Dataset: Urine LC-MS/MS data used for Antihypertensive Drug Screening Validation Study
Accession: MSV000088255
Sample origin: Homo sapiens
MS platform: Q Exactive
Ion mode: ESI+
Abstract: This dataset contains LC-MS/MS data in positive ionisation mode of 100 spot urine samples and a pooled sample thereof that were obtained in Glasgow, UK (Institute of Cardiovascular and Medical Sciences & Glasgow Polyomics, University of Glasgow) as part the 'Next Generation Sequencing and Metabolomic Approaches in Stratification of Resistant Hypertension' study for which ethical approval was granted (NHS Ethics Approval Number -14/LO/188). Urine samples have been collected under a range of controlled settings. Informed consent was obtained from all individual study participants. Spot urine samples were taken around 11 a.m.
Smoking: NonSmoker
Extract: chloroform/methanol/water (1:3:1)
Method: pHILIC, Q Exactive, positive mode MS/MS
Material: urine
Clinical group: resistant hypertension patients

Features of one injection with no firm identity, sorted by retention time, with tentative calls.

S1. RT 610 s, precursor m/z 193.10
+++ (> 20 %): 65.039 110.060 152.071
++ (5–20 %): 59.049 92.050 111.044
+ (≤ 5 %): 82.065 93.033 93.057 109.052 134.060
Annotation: Low-mass fragments fit 65.039 C5H5+, 59.049 C3H7O+.

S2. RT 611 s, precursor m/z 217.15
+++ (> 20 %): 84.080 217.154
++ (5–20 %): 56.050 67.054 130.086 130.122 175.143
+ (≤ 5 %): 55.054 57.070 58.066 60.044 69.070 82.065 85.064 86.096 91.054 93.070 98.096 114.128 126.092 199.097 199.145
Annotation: Low-mass fragments fit 56.050 C3H6N+.

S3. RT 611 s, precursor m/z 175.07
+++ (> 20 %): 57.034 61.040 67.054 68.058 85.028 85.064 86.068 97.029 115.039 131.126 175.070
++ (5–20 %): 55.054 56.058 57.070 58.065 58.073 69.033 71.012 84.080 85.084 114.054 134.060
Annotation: Low-mass fragments fit 115.039 C5H7O3+, 97.029 C5H5O2+, 69.033 C4H5O+, 58.065 C3H8N+, 57.034 C3H5O+.

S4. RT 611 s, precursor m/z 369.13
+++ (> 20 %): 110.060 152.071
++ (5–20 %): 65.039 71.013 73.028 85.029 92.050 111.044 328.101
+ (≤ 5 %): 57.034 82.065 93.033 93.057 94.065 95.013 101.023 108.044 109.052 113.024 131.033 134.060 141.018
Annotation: Low-mass fragments fit 111.044 C6H7O2+, 110.060 C6H8NO+, 92.050 C6H6N+, 85.029 C4H5O2+, 73.028 C3H5O2+, 71.013 C3H3O2+, 65.039 C5H5+.

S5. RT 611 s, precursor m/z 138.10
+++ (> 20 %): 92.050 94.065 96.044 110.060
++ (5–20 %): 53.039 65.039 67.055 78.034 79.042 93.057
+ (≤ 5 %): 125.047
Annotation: No annotation.

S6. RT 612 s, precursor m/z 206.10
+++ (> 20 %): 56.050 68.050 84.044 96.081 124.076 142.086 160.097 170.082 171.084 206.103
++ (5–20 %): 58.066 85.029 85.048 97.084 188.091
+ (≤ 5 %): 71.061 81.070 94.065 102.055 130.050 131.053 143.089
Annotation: Low-mass fragments fit 96.081 C6H10N+, 68.050 C4H6N+, 56.050 C3H6N+.

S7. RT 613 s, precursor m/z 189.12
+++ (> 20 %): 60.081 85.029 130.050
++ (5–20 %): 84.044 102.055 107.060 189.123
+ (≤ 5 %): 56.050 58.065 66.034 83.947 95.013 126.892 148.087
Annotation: Low-mass fragments fit 60.081 C3H10N+.

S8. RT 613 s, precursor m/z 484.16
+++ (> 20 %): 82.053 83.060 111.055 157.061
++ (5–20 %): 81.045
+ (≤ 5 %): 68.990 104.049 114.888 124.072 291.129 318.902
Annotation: Low-mass fragments fit 157.061 C6H9N2O3+, 111.055 C5H7N2O+, 83.060 C4H7N2+, 81.045 C4H5N2+.
